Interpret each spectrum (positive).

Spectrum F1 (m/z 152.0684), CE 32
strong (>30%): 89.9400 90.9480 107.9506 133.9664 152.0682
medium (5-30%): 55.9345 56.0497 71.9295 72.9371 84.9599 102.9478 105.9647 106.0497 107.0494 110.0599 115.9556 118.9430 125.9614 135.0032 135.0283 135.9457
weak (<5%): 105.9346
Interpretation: Ion formula probably C6H11NNaO2+. Another ion of the same compound would help confirm this. Much of the strong signal is not assigned to this ion. RT = 1.1 min

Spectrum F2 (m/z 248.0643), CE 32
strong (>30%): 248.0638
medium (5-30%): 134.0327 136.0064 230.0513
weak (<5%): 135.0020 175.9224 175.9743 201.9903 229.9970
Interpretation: Composition C9H11N3NaO4+; not identified further. This scan alone may not settle the call. RT = 1.1 min

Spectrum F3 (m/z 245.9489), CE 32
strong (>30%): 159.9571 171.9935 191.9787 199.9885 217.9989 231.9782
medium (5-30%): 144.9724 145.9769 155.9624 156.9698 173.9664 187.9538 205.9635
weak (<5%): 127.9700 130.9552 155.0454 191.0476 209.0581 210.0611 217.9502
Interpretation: Likely inorganic or metal-containing ion. This scan alone may not settle the call. The spectrum may be mixed. RT = 1.1 min

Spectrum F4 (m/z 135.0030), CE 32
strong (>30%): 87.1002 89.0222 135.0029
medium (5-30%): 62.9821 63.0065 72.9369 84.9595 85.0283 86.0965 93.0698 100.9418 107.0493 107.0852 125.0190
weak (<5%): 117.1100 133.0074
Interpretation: Unknown. The spectrum may be mixed. RT = 1.1 min

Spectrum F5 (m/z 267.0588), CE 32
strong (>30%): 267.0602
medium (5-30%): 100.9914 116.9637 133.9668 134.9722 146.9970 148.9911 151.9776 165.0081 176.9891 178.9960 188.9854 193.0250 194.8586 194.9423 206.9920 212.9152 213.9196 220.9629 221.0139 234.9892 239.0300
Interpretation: Composition C9H12N2NaO6+; not identified further. Another ion of the same compound would help confirm this. RT = 1.1 min

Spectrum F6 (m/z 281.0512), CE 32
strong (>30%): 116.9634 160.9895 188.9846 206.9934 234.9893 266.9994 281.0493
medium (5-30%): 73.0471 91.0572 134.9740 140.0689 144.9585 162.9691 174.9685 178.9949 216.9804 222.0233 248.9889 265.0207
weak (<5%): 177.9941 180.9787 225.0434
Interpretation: Reads as iron adduct ion (FeC9H21O4S+). The spectrum may be mixed. RT = 1.1 min

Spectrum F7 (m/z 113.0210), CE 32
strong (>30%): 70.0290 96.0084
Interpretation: Ion formula probably C3H6NaO3+. RT = 1.1 min

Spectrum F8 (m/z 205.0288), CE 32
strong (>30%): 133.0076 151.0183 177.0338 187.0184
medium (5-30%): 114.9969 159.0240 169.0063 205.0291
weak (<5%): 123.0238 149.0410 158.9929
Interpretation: Mass differences fit H2O to 187.0184, CO to 177.0338. RT = 1.1 min

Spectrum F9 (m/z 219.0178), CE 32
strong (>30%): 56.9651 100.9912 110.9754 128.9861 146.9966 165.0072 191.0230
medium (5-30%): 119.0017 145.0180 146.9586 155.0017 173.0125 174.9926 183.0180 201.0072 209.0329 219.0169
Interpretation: Reads as calcium adduct ion (CaC6H11O6+). RT = 1.1 min

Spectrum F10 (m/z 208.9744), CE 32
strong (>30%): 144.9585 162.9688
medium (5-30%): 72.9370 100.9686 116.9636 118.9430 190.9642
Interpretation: Mass differences fit H2O to 190.9642, CH2O2 to 162.9688, CH2O2 + H2O to 144.9585. RT = 1.1 min

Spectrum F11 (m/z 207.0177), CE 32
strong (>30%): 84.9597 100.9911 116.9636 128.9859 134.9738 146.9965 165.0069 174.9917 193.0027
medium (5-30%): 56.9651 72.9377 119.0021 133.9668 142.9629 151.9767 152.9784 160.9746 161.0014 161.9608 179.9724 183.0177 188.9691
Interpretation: Likely metal adduct ion. RT = 1.1 min

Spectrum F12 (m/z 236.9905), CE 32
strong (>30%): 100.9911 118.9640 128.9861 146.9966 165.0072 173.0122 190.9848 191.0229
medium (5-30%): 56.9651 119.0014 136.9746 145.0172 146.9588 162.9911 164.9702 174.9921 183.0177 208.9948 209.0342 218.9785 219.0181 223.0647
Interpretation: Likely inorganic or metal-containing ion. This scan alone may not settle the call. The spectrum may be mixed. RT = 1.1 min

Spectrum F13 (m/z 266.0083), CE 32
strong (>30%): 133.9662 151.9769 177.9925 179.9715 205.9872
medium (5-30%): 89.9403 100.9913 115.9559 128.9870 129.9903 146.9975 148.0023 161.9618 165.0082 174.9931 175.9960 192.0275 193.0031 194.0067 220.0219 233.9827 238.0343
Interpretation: Mass differences fit CH4O to 233.9827, C2H4O2 to 205.9872, C5H8O4 to 133.9662. RT = 1.1 min

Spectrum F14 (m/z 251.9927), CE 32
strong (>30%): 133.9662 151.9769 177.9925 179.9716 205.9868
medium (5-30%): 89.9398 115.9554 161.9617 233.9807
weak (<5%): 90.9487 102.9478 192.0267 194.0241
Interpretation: Likely inorganic or metal-containing ion. RT = 1.1 min

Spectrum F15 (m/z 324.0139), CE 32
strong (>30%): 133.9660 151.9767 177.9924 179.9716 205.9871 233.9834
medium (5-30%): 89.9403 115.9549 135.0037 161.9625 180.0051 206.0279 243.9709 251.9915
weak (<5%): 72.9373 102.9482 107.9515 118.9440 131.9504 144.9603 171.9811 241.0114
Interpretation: Likely inorganic or metal-containing ion. RT = 1.1 min

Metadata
Species: Homo sapiens
Instrument: Thermo Q Exactive HF-X Orbitrap
Study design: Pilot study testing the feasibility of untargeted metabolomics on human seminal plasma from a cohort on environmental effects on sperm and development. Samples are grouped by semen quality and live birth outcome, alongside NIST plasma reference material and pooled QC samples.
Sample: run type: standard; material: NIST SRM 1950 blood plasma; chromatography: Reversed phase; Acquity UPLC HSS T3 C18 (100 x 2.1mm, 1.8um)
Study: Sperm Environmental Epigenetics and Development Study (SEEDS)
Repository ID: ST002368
